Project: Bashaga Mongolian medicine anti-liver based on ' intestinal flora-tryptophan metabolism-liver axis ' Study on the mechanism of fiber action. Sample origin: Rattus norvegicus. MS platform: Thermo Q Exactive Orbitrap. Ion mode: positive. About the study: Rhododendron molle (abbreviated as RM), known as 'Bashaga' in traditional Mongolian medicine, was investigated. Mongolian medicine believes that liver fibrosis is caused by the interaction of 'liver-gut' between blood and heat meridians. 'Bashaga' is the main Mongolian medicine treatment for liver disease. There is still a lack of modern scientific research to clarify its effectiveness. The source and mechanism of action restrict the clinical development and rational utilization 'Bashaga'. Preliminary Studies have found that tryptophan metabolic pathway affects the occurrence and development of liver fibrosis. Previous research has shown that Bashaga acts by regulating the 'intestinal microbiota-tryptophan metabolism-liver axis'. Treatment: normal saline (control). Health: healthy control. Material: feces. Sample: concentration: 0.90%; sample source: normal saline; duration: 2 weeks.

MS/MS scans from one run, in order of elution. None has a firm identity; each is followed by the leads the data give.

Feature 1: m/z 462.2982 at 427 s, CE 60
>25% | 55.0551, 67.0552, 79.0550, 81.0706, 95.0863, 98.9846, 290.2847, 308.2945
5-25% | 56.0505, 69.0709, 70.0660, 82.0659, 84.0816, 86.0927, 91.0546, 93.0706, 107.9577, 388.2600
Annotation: Probably LPE O-18:3, C23H44NO6P, as [M+H]+. (p = 0.79).
Peaks: 55.0551 = C4H7+ | 56.0505 = C3H6N+ | 67.0552 = C5H7+ | 69.0709 = C5H9+ | 70.0660 = C4H8N+ | 79.0550 = C6H7+ | 81.0706 = C6H9+ | 82.0659 = C5H8N+ | 84.0816 = C5H10N+ | 91.0546 = C7H7+ | 93.0706 = C7H9+ | 95.0863 = C7H11+ | 98.9846 = H4O4P+

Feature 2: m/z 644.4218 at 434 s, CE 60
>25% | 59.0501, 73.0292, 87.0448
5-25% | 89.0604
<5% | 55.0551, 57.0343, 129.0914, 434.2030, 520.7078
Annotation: By mass alone: 89.0604 C4H9O2+, 87.0448 C4H7O2+, 73.0292 C3H5O2+.

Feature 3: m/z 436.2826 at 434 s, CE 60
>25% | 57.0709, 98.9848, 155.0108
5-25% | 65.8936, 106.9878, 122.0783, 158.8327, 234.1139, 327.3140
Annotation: Ion formula probably C21H43NO6P+. (p = 0.72).
Peaks: 57.0709 = C4H9+ | 98.9848 = H4O4P+ | 155.0108 = C3H8O5P+ | 234.1139 = C13H16NO3+
